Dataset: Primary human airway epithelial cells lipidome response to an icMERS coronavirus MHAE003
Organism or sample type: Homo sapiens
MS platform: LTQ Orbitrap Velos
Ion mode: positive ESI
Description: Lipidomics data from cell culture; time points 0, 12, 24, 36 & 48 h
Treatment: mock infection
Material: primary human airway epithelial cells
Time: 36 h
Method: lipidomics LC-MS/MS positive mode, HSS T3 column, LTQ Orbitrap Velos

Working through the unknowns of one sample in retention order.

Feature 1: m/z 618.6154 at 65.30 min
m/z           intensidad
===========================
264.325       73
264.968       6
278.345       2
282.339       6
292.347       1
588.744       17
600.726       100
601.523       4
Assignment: Ion formula C41H80NO2+; adduct and structure open. This scan alone may not settle the call. Much of the strong signal is not assigned to this ion.

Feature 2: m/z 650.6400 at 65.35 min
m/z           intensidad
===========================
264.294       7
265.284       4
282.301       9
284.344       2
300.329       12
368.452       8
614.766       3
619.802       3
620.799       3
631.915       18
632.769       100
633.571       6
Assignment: Ion formula C42H84NO3+; adduct and structure open. This scan alone may not settle the call.

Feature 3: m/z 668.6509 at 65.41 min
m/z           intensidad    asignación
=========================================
264.268       47            C18H34N+
265.270       34
282.278       74            C18H36NO+
283.282       44
300.289       74            C18H38NO2+
301.292       49
318.299       26            C18H40NO3+
319.302       17
324.361       41            C22H46N+
352.392       45            C24H50N+
353.396       20
368.388       17            C24H50NO+
369.390       18
408.455       18            C28H58N+
436.486       21            C30H62N+
454.461       51            C29H60NO2+
455.463       29
468.477       15            C30H62NO2+
482.491       64            C31H64NO2+
483.495       45
496.507       23            C32H66NO2+
608.630       16            C40H82NO2+ loss of C2H4O2
609.635       22
622.648       29            C41H84NO2+ loss of CH2O2
623.651       29
633.632       27
650.683       24
651.640       100
Assignment: Tentative composition C42H86NO4+. Class: Sphingolipids. Confidence 0.83.

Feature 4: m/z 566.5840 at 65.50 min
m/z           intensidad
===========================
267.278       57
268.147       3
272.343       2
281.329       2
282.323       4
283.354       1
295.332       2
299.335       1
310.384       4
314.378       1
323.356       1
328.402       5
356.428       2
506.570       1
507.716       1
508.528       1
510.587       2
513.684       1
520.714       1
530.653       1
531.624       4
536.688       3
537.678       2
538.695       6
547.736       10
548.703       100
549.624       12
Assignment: Ion formula C37H76NO2+; adduct and structure open. This scan alone may not settle the call. Much of the strong signal is not assigned to this ion.

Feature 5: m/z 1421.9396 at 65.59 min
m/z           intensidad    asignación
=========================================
95.085        7             C7H11+
97.101        3
109.101       4
121.101       3
123.117       2
135.117       5             C10H15+
149.132       2
176.992       4             C3H7NaO5P+
195.002       3
237.221       3
238.224       2
256.958       11            C3H8NaO8P2+
274.969       100           C3H10NaO9P2+
275.972       8
276.972       5
547.471       4
548.473       7
549.477       3
573.487       11
574.491       18
575.499       19
576.504       21
577.508       9
586.234       1
601.522       4
602.523       5
603.523       3
849.466       1
Assignment: Tentative composition C77H140NaO17P2+. Confidence 0.51.

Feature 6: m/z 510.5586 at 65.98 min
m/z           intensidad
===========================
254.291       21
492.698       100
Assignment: Ion formula C34H72NO+; adduct and structure open. This scan alone may not settle the call.

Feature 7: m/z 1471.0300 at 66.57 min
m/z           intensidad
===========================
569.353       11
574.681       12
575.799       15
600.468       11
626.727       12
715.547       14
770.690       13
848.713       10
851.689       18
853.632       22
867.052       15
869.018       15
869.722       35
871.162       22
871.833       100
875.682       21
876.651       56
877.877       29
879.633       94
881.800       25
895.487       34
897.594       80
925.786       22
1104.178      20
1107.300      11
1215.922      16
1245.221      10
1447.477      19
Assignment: Tentative composition C81H150NO17P2+. Much of the strong signal is not assigned to this ion.

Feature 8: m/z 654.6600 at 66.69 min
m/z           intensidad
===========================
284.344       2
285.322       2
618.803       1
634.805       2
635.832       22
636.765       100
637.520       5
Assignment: Tentative composition C42H86NO3+. The selected precursor is its M+2 isotope peak.

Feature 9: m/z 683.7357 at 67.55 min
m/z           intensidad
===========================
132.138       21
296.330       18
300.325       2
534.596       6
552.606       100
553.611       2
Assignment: Likely inorganic or metal-containing ion. Confidence 0.80.

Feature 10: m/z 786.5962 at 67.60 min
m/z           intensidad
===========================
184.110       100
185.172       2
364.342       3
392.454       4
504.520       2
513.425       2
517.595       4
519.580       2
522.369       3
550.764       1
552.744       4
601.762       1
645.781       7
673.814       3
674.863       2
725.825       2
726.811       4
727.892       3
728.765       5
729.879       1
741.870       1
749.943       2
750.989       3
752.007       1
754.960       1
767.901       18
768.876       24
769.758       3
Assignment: Tentative composition C44H85NO8P+. Confidence 0.58.

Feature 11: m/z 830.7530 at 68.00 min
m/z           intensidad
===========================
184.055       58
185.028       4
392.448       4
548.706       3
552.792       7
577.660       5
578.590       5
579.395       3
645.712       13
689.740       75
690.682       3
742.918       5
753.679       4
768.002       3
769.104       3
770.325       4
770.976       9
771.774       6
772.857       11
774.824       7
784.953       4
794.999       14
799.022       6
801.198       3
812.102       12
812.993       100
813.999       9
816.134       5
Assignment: Tentative composition C53H100NO5+. This scan alone may not settle the call.

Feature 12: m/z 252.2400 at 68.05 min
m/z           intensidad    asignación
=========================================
96.080        1
98.096        5             C6H12N+
99.092        1
100.112       2
113.107       2
126.127       1
138.127       7             C9H16N+
140.143       100           C9H18N+
153.138       48            C9H17N2+ loss of C6H13N
155.154       4             C9H19N2+ loss of C6H11N
180.174       12            C12H22N+ loss of C3H8N2
195.147       2
195.185       16            C12H23N2+ loss of C3H7N
235.216       1
252.243       16            precursor
Assignment: C15H30N3+; most likely C15H29N3 as [M+H]+. No structure assigned. Confidence 0.76.

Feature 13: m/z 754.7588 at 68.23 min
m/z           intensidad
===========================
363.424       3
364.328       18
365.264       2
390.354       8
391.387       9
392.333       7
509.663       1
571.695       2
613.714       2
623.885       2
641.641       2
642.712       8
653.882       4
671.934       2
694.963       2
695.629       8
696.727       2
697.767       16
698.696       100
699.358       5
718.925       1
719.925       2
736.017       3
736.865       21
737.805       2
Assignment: Losses from the precursor: C4H8 to 698.696. Candidate ion formulas, none certain: C48H100NO4+ (score 0.12, explains 31%).

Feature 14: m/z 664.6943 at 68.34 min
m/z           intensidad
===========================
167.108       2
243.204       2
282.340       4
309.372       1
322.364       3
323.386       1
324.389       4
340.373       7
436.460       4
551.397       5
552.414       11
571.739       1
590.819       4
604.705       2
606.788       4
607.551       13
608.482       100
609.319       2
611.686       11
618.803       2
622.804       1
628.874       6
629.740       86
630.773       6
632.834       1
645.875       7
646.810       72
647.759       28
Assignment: Tentative composition C44H90NO2+. This ion alone may not settle the call. Much of the strong signal is not assigned to this ion.

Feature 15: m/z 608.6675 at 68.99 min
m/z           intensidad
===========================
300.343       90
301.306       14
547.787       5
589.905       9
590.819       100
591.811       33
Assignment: Tentative composition C41H86NO+.

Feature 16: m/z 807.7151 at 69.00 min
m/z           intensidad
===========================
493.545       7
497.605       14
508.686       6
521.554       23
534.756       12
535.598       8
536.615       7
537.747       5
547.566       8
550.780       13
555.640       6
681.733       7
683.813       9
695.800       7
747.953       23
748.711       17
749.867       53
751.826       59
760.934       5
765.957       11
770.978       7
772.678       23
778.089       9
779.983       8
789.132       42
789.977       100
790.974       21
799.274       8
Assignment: Tentative composition C49H95N2O6+. This ion alone may not settle the call.

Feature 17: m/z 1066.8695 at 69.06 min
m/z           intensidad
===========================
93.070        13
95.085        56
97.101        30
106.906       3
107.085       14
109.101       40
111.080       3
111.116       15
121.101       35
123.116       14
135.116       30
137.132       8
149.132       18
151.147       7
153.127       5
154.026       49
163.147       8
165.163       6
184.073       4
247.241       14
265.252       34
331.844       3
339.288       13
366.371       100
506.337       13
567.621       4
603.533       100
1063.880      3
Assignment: Low-mass fragments fit 165.163 C12H21+, 151.147 C11H19+, 149.132 C11H17+, 137.132 C10H17+, 135.116 C10H15+, 123.116 C9H15+, 121.101 C9H13+, 111.116 C8H15+, 109.101 C8H13+, 107.085 C8H11+, 97.101 C7H13+, 95.085 C7H11+, 93.070 C7H9+.

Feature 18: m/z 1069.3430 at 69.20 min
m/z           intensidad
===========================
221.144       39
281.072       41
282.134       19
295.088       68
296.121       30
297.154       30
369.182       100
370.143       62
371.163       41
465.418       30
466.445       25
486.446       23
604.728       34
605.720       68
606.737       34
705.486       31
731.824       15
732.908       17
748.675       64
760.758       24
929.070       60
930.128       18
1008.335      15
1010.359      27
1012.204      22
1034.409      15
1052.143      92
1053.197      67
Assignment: Likely siloxane background ion. This scan alone may not settle the call. Confidence 0.93.

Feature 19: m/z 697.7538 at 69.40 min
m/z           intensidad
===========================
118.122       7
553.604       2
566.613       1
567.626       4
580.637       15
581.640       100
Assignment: Likely inorganic or metal-containing ion. Confidence 0.80.
